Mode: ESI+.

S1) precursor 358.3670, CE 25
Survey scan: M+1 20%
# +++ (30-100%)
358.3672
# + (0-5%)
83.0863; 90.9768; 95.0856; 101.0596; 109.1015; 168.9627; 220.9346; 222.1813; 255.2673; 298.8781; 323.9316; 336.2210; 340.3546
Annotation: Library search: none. Formula: undetermined. Fragments with one fitting formula: 109.1015 C8H13+, 101.0596 C5H9O2+, 95.0856 C7H11+. It comes off at 3.1 min.

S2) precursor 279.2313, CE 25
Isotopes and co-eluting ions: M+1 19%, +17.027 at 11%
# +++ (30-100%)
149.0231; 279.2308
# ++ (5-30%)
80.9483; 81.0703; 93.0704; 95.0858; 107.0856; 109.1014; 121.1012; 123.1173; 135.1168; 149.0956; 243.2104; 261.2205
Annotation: The ion is C18H31O2+. It comes off at 2.9 min.

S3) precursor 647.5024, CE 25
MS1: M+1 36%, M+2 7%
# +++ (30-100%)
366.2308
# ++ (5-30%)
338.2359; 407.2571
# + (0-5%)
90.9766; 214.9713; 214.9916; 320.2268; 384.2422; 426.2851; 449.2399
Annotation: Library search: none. Formula candidates: C35H71N2O6S+ (79% of fragment height). It comes off at 3.1 min.

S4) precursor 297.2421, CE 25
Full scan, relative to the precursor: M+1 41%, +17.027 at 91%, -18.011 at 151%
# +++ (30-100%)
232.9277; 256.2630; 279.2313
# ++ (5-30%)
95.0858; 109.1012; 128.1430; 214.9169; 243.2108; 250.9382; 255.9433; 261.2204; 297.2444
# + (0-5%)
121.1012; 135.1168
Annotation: The ion is C18H33O3+. Much of the strong signal is not assigned to this ion. It comes off at 3.0 min.

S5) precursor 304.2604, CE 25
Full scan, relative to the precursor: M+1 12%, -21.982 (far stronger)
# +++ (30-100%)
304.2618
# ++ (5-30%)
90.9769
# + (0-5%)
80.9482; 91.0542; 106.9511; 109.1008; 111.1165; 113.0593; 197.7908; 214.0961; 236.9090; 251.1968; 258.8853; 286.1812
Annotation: The ion is C18H35NNaO+. Another ion of the same compound would help confirm this. It comes off at 3.1 min.

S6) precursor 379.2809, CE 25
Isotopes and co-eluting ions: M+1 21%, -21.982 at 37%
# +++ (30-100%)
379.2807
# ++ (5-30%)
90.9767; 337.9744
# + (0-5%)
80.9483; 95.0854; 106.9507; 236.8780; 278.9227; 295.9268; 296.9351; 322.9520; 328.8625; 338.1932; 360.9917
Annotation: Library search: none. Formula: undetermined. Fragments with one fitting formula: 95.0854 C7H11+. It comes off at 3.1 min.

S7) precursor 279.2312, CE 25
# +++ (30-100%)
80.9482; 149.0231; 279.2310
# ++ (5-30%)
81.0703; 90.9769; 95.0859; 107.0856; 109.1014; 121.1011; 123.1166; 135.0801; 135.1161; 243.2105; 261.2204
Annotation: The ion is C18H31O2+. The spectrum may be mixed. It comes off at 3.1 min.

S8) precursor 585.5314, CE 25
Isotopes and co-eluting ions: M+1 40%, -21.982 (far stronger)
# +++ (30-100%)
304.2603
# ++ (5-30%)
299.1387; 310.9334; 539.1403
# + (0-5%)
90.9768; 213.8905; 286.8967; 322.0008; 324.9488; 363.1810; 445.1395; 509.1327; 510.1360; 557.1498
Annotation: The ion is C36H70N2NaO2+. Another ion of the same compound would help confirm this. It comes off at 3.0 min.

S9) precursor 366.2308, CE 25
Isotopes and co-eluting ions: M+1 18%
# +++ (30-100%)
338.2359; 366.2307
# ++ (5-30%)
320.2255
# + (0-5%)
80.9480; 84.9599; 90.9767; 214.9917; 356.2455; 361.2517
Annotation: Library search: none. Formula candidates: C17H36NO5S+ (62% of fragment height). Precursor loses CO to 338.2359, CH2O2 to 320.2255. It comes off at 3.0 min.

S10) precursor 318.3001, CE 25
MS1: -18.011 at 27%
# +++ (30-100%)
318.2999 [C18H40NO3+ (precursor)]
# ++ (5-30%)
256.2629 [C16H34NO+ (loss of C2H6O2)]
# + (0-5%)
85.0649 [C5H9O+]; 90.9769; 109.0648 [C7H9O+]; 109.1014 [C8H13+]; 120.0031; 133.1010 [C10H13+]; 137.0954 [C9H13O+]; 147.0803; 155.1061 [C9H15O2+]; 254.8900; 255.1756; 300.2866
Annotation: Ion C18H40NO3+, likely [M+H]+ of C18H39NO3; structure open. It comes off at 2.8 min.

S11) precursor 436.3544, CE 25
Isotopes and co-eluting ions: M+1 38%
# +++ (30-100%)
436.3540 [C23H51NO4P+ (precursor)]
# ++ (5-30%)
86.0968 [C5H12N+]; 124.9998 [C2H6O4P+]; 184.0730 [C5H15NO4P+]
# + (0-5%)
89.0599; 90.9770; 195.1221; 220.9344; 288.9209; 306.2673
Annotation: Likely 2-[hydroxy(octadecoxy)phosphoryl]oxyethyl-trimethylazanium, CCCCCCCCCCCCCCCCCCOP(=O)([O-])OCC[N+](C)(C)C or a close isomer (C23H50NO4P, [M+H]+). It comes off at 2.9 min.
Candidates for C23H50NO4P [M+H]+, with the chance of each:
  2-[hydroxy(octadecoxy)phosphoryl]oxyethyl-trimethylazanium, CCCCCCCCCCCCCCCCCCOP(=O)([O-])OCC[N+](C)(C)C (71%)
  not listed (29%)

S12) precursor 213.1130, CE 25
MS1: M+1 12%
# +++ (30-100%)
197.0944 [C12H11N3+•]; 213.1127 [C12H13N4+ (precursor)]
# ++ (5-30%)
88.0760; 177.0909; 196.0866 [C12H10N3+ (loss of NH3)]
# + (0-5%)
82.9451; 85.0650; 111.0803; 149.0958; 149.1321; 153.0907; 177.1271; 195.1014; 195.1370
Annotation: Ion C12H13N4+, likely [M+H]+ of C12H12N4; structure open. It comes off at 2.8 min.
Candidates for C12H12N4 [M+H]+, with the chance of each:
  carbazole-3,6,9-triamine, Nc1ccc2c(c1)c1cc(N)ccc1n2N (13%)
  carbazole-2,7,9-triamine, Nc1ccc2c3ccc(N)cc3n(N)c2c1 (10%)
  5,10-dihydrophenazine-2,8-diamine, Nc1ccc2c(c1)Nc1cc(N)ccc1N2 (5%)
  biphenylene-2,3,6,7-tetramine, Nc1cc2c(cc1N)-c1cc(N)c(N)cc1-2 (5%)
  not listed (67%)

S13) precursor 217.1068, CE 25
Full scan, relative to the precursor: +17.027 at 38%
# +++ (30-100%)
80.9482; 155.0699 [C8H11O3+ (loss of C2H6O2)]; 173.0805 [C8H13O4+ (loss of C2H4O)]; 217.1060 [C10H17O5+ (precursor)]
# ++ (5-30%)
89.0600 [C4H9O2+]; 90.9770; 111.0442 [C6H7O2+]; 129.0544 [C6H9O3+ (loss of C4H8O2)]; 133.1009; 143.0698 [C7H11O3+ (loss of C3H6O2)]; 147.1165; 199.0959 [C10H15O4+ (loss of H2O)]
# + (0-5%)
101.0594 [C5H9O2+]; 161.1320
Annotation: Ion C10H17O5+, likely [M+H]+ of C10H16O5; structure open. It comes off at 2.8 min.
Candidates, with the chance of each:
  Lactone G (AA-DEG), O=C1CCCCC(=O)OCCOCCO1 as [M+H]+ (29%)
  bis(2-hydroxyethyl) hexanedioate, O=C(CCCCC(=O)OCCO)OCCO as [M+H-H2O]+ (5%)
  not listed (66%)

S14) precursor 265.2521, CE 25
# +++ (30-100%)
265.2514 [C18H33O+ (precursor)]
# ++ (5-30%)
81.0703 [C6H9+]; 83.0859 [C6H11+]; 95.0858 [C7H11+]; 97.1014 [C7H13+]; 100.0759; 109.1013 [C8H13+]; 111.1170 [C8H15+]; 121.1013 [C9H13+]; 123.1166 [C9H15+]; 135.1167 [C10H15+]; 149.1322 [C11H17+]; 163.1477 [C12H19+]; 247.2416 [C18H31+ (loss of H2O)]
Annotation: The ion is C18H33O+. The spectrum may be mixed. It comes off at 2.9 min.

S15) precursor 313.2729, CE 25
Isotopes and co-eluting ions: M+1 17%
# +++ (30-100%)
313.2727 [C19H37O3+ (precursor)]
# ++ (5-30%)
81.0702 [C6H9+]; 83.0860 [C6H11+]; 85.1015 [C6H13+]; 95.0859 [C7H11+]; 109.1012 [C8H13+]; 248.8994; 266.9095; 271.2266 [C16H31O3+ (loss of C3H6)]
# + (0-5%)
97.1017 [C7H13+]; 111.1165 [C8H15+]; 123.1164 [C9H15+]; 253.2147; 257.2480 [C16H33O2+ (loss of C3H4O)]
Annotation: Probably MG 16:0, C19H38O4, as [M+H-H2O]+. It comes off at 2.9 min.

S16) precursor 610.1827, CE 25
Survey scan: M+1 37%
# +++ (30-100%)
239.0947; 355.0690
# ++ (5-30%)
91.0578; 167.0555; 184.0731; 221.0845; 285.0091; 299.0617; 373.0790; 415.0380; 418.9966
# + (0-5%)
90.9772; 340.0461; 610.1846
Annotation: Likely siloxane background ion. It comes off at 3.0 min.

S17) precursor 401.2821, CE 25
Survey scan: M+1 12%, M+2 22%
# +++ (30-100%)
401.2829 [C21H41N2O3S+ (precursor)]
# ++ (5-30%)
112.0396 [C5H6NO2+]; 130.0497 [C5H8NO3+]; 162.0217 [C5H8NO3S+]; 240.2683 [C16H34N+]; 255.2133; 281.2294 [C18H33S+]; 298.2590; 298.2701; 384.2565 [C21H38NO3S+ (loss of NH3)]
# + (0-5%)
83.0857 [C6H11+]; 95.0855 [C7H11+]; 97.1013 [C7H13+]; 111.1170 [C8H15+]
Annotation: Ion C21H41N2O3S+, likely [M+H]+ of C21H40N2O3S; structure open. It comes off at 3.0 min.
Candidates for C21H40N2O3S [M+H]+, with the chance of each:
  CCCCCCCCCCCCCCCC1NC(C(=O)NCC(=O)O)CS1 (in silico) (21%)
  not listed (79%)

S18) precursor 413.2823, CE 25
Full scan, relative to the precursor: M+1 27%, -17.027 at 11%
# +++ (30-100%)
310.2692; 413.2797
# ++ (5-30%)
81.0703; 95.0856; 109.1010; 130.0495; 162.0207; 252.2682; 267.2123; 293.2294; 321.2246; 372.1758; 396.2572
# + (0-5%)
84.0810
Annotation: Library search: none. Formula: undetermined. Precursor loses NH3 to 396.2572. Fragments with one fitting formula: 130.0495 C5H8NO3+, 109.1010 C8H13+, 95.0856 C7H11+, 84.0810 C5H10N+, 81.0703 C6H9+. It comes off at 2.9 min.

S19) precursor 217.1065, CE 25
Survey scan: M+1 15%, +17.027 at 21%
# +++ (30-100%)
155.0700 [C8H11O3+ (loss of C2H6O2)]; 173.0806 [C8H13O4+ (loss of C2H4O)]; 217.1061 [C10H17O5+ (precursor)]
# ++ (5-30%)
80.9483; 89.0600 [C4H9O2+]; 90.9770; 111.0442 [C6H7O2+]; 129.0545 [C6H9O3+ (loss of C4H8O2)]; 133.1011; 199.0956
# + (0-5%)
101.0596 [C5H9O2+]; 121.1009 [C9H13+ (loss of CH4O5)]; 147.1161; 161.1314
Annotation: Ion C10H17O5+, likely [M+H]+ of C10H16O5; structure open. It comes off at 3.1 min.
Candidates, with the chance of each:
  Lactone G (AA-DEG), O=C1CCCCC(=O)OCCOCCO1 as [M+H]+ (29%)
  bis(2-hydroxyethyl) hexanedioate, O=C(CCCCC(=O)OCCO)OCCO as [M+H-H2O]+ (5%)
  not listed (66%)

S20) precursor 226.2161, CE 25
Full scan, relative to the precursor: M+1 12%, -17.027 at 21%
# +++ (30-100%)
191.1790 [C14H23+ (loss of H2O + NH3)]; 226.2160 [C14H28NO+ (precursor)]
# ++ (5-30%)
83.0860 [C6H11+]; 84.9602; 90.9770; 95.0859 [C7H11+]; 97.1015 [C7H13+]; 109.1014 [C8H13+]; 111.1170 [C8H15+]; 114.0914 [C6H12NO+]; 121.1011 [C9H13+]; 135.1168; 161.9693; 209.1895 [C14H25O+ (loss of NH3)]
Annotation: Best ion formula, uncertain: C14H28NO+. It comes off at 2.9 min.

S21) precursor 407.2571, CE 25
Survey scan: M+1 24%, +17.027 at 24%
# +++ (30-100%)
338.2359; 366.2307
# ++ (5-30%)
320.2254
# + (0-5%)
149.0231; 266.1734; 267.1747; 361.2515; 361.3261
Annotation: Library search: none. Formula candidates: C19H39N2O5S+ (90% of fragment height). It comes off at 3.0 min.

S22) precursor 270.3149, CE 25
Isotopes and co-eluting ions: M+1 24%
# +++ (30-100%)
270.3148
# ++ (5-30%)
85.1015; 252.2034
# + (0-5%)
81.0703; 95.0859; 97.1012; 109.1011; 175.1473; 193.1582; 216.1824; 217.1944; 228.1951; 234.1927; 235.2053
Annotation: The ion is C18H40N+. It comes off at 3.0 min.

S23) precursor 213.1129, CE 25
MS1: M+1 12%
# +++ (30-100%)
197.0944 [C12H11N3+•]; 213.1127 [C12H13N4+ (precursor)]
# ++ (5-30%)
88.0761; 177.0907; 196.0867 [C12H10N3+ (loss of NH3)]
# + (0-5%)
83.0856; 85.0649; 95.0857; 99.0808; 135.1164; 153.0902; 177.1272; 195.1008; 195.1368
Annotation: Ion C12H13N4+, likely [M+H]+ of C12H12N4; structure open. It comes off at 3.1 min.
Candidates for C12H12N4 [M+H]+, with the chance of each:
  carbazole-3,6,9-triamine, Nc1ccc2c(c1)c1cc(N)ccc1n2N (13%)
  carbazole-2,7,9-triamine, Nc1ccc2c3ccc(N)cc3n(N)c2c1 (10%)
  5,10-dihydrophenazine-2,8-diamine, Nc1ccc2c(c1)Nc1cc(N)ccc1N2 (5%)
  biphenylene-2,3,6,7-tetramine, Nc1cc2c(cc1N)-c1cc(N)c(N)cc1-2 (5%)
  not listed (67%)

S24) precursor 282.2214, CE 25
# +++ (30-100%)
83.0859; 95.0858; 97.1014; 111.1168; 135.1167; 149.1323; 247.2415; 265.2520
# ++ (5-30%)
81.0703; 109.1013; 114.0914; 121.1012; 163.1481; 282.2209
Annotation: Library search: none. Formula: undetermined. Fragments with one fitting formula: 163.1481 C12H19+, 149.1323 C11H17+, 135.1167 C10H15+, 121.1012 C9H13+, 111.1168 C8H15+, 109.1013 C8H13+, 97.1014 C7H13+, 95.0858 C7H11+, 83.0859 C6H11+, 81.0703 C6H9+. The spectrum may be mixed. It comes off at 2.9 min.

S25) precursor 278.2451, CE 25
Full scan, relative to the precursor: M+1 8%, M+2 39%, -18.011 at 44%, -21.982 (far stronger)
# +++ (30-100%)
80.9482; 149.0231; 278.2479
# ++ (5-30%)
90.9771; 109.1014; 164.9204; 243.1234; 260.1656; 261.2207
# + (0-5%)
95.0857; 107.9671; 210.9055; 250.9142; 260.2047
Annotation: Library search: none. Formula: undetermined. It comes off at 2.9 min.

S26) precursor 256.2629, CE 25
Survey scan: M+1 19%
# +++ (30-100%)
256.2628 [C16H34NO+ (precursor)]
# + (0-5%)
88.0760 [C4H10NO+]; 97.1016 [C7H13+]; 102.0915 [C5H12NO+]; 203.1794; 232.9278; 250.9377
Annotation: Tentatively Palmitamide, CCCCCCCCCCCCCCCC(N)=O or a related isomer (C16H33NO, [M+H]+). A better scan would help confirm this. It comes off at 3.0 min.
Candidates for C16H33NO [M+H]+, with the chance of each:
  Palmitamide, CCCCCCCCCCCCCCCC(N)=O (37%)
  not listed (63%)

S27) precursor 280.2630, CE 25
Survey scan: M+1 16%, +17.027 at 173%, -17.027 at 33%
# +++ (30-100%)
245.2260 [C18H29+ (loss of H2O + NH3)]; 263.2364 [C18H31O+ (loss of NH3)]; 280.2631 [C18H34NO+ (precursor)]
# ++ (5-30%)
81.0702 [C6H9+]; 82.9453; 83.0860 [C6H11+]; 90.9769; 95.0857 [C7H11+]; 97.1014 [C7H13+]; 109.1013 [C8H13+]; 121.1010 [C9H13+]; 123.1168 [C9H15+]; 149.1322 [C11H17+]; 165.1632 [C12H21+]
Annotation: Probably FA 18:2 amide, C18H33NO, as [M+H]+. It comes off at 2.8 min.

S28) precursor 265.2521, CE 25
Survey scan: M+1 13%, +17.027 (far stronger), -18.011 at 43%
# +++ (30-100%)
265.2513 [C18H33O+ (precursor)]
# ++ (5-30%)
81.0704 [C6H9+]; 83.0859 [C6H11+]; 95.0858 [C7H11+]; 97.1015 [C7H13+]; 100.0759; 109.1014 [C8H13+]; 111.1170 [C8H15+]; 121.1012 [C9H13+]; 123.1168 [C9H15+]; 135.1166 [C10H15+]; 149.1324 [C11H17+]; 247.2415 [C18H31+ (loss of H2O)]
# + (0-5%)
163.1480 [C12H19+]
Annotation: The ion is C18H33O+. It comes off at 3.1 min.

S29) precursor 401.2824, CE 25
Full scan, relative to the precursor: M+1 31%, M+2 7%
# +++ (30-100%)
298.2599; 298.2698; 401.2837 [C21H41N2O3S+ (precursor)]
# ++ (5-30%)
112.0395 [C5H6NO2+]; 130.0498 [C5H8NO3+]; 162.0215; 240.2681 [C16H34N+]; 255.2137 [C16H31S+]; 281.2287; 384.2561 [C21H38NO3S+ (loss of NH3)]
# + (0-5%)
83.0857 [C6H11+]; 87.0267 [C4H7S+]; 97.1013 [C7H13+]; 345.2407
Annotation: Ion C21H41N2O3S+, likely [M+H]+ of C21H40N2O3S; structure open. It comes off at 3.1 min.
Candidates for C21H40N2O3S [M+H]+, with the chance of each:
  CCCCCCCCCCCCCCCC1NC(C(=O)NCC(=O)O)CS1 (in silico) (21%)
  not listed (79%)

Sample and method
Species: Homo sapiens
Acquired on: ABI Sciex 6600 TripleTOF
Study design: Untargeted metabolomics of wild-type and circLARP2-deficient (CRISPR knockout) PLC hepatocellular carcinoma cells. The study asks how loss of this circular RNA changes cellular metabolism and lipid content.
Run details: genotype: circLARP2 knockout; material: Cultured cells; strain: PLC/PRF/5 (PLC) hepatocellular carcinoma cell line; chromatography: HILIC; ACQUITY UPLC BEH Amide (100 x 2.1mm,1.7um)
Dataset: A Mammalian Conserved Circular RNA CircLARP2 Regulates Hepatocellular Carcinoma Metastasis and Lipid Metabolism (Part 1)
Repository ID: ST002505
